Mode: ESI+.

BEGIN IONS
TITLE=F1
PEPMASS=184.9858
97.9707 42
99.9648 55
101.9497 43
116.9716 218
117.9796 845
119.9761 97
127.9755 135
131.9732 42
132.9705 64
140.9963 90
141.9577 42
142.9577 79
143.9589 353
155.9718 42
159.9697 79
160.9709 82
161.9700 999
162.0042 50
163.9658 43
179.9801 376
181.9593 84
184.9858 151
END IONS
Likely inorganic or metal-containing ion. Estimated probability 0.80. Eluted at 14.7 min.

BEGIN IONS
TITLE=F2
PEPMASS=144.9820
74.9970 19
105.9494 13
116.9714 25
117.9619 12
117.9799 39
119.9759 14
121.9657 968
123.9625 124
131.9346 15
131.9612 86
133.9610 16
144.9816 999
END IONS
Likely inorganic or metal-containing ion. Estimated probability 0.80. Eluted at 14.5 min.

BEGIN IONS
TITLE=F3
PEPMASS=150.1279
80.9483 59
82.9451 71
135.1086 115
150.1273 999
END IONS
Composition C10H16N+; not identified further. A better scan would help confirm this. Eluted at 14.3 min.

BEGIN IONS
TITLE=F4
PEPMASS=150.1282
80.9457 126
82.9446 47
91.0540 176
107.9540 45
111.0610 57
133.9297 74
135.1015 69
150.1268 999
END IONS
Ion formula probably C10H16N+. A better scan would help confirm this. Eluted at 14.2 min.

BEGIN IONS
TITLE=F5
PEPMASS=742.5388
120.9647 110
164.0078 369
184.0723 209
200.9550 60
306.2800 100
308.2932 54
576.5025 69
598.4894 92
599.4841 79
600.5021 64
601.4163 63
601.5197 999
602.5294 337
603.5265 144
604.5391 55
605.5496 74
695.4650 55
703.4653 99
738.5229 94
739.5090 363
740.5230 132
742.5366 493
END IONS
Composition C41H77NO8P+; not identified further. Eluted at 14.6 min.

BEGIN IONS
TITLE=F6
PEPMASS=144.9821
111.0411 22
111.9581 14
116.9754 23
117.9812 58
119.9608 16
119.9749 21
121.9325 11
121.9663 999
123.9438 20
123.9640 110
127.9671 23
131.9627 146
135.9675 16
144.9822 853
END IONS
Likely inorganic or metal-containing ion. Estimated probability 0.80. Eluted at 14.0 min.

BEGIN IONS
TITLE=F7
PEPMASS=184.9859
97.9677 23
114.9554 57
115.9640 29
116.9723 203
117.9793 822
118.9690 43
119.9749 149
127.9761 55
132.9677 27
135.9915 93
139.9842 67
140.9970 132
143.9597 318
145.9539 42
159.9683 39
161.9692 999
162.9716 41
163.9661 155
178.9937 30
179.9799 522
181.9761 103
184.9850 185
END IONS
Likely inorganic or metal-containing ion. Estimated probability 0.80. Eluted at 14.7 min.

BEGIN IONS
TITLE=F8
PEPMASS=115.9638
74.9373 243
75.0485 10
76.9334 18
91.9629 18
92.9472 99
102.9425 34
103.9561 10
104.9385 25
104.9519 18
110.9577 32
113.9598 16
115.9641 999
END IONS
Likely inorganic or metal-containing ion. Estimated probability 0.80. Eluted at 14.7 min.

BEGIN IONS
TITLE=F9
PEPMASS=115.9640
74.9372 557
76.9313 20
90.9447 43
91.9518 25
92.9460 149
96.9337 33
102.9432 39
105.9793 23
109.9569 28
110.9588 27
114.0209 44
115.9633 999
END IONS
Likely inorganic or metal-containing ion. Estimated probability 0.80. Eluted at 14.7 min.

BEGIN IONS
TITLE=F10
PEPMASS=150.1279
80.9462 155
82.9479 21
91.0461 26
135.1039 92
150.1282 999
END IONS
Composition C10H16N+; not identified further. A better scan would help confirm this. Eluted at 14.5 min.

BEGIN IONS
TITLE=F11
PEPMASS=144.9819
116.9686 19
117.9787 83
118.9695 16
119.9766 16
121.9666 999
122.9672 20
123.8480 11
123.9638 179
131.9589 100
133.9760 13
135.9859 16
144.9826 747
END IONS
Likely inorganic or metal-containing ion. Estimated probability 0.80. Eluted at 14.0 min.

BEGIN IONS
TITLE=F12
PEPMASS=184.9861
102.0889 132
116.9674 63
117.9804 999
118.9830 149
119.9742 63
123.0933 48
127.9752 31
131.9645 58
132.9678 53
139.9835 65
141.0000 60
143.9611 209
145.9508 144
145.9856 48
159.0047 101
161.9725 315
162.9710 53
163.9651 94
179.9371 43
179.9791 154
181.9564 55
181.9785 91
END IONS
Likely inorganic or metal-containing ion. Estimated probability 0.80. Eluted at 14.4 min.

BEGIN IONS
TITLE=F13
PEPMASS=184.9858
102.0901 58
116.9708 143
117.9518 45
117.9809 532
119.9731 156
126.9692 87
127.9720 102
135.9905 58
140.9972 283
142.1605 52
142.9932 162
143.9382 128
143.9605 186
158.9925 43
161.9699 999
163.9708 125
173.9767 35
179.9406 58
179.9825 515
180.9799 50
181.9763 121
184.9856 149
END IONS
Likely inorganic or metal-containing ion. Estimated probability 0.80. Eluted at 14.5 min.

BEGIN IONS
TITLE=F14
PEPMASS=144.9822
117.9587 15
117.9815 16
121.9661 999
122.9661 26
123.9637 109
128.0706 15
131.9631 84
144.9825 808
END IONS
Likely inorganic or metal-containing ion. Estimated probability 0.80. Eluted at 14.6 min.

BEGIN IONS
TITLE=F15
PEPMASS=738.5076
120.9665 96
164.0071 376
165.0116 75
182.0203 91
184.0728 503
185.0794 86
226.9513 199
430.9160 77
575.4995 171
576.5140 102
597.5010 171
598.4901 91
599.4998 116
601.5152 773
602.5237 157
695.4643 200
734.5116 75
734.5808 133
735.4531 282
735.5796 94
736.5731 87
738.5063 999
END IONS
Tentatively the lipid PE 34:2 (C39H74NO8P, [M+Na]+). A better scan would help confirm this. Estimated probability 0.67. Eluted at 14.6 min.
Peaks: 164.0071 C6H5NaO4+•; 185.0794 C7H14NaO4+; 575.4995 C35H68NaO4+; 597.5010 C36H70O4P+; 599.4998 C37H68NaO4+; 601.5152 C37H70NaO4+; 695.4643 C37H69NaO8P+ (C2H5N lost); 738.5063 C39H74NNaO8P+ precursor

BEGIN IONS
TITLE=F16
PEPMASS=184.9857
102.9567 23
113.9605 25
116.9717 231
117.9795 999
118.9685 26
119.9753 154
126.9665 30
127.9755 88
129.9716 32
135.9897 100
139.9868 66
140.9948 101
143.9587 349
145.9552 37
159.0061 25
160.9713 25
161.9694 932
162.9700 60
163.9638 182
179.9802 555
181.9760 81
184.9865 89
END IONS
Likely inorganic or metal-containing ion. Estimated probability 0.80. Eluted at 14.7 min.

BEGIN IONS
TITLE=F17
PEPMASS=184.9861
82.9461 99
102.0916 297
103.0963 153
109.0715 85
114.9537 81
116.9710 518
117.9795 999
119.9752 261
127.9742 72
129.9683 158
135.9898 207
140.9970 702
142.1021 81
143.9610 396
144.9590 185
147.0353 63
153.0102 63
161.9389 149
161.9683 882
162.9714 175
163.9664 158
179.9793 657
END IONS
Likely inorganic or metal-containing ion. Estimated probability 0.80. Eluted at 14.4 min.

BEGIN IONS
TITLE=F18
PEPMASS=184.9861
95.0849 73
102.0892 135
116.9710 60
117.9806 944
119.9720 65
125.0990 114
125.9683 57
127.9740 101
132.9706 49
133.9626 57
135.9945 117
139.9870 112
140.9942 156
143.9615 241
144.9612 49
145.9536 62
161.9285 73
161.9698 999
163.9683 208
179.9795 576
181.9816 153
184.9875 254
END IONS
Likely inorganic or metal-containing ion. Estimated probability 0.80. Eluted at 14.4 min.

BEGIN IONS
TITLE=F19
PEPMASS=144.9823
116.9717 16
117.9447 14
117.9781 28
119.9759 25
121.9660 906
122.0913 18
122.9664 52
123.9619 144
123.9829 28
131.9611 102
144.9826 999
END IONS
Likely inorganic or metal-containing ion. Estimated probability 0.80. Eluted at 14.0 min.

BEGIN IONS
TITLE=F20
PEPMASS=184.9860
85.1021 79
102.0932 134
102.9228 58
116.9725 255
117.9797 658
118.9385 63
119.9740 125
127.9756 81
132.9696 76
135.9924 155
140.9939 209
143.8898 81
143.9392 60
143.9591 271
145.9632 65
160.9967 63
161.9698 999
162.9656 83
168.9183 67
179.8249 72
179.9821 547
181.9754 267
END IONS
Likely inorganic or metal-containing ion. Estimated probability 0.80. Eluted at 13.9 min.

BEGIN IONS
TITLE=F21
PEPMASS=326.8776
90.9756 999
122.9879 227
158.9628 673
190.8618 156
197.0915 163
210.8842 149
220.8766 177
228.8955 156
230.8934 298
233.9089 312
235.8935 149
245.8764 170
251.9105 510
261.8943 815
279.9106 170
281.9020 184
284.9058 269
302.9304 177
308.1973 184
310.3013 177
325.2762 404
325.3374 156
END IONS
Likely inorganic or metal-containing ion. Estimated probability 0.65. Eluted at 14.4 min.

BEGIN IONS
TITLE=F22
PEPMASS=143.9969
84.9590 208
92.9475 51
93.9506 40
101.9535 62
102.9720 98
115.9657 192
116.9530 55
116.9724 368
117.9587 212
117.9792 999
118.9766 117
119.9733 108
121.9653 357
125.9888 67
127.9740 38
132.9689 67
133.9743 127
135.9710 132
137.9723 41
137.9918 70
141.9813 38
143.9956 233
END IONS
Likely inorganic or metal-containing ion. Estimated probability 0.80. Eluted at 14.7 min.

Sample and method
Source: Mus musculus
Mass spectrometer: maXis
Preparation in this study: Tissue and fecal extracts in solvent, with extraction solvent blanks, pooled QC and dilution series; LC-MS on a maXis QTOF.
Sample metadata: material: small intestine; treatment: control with PIC
Dataset: CalTech murine model autism study
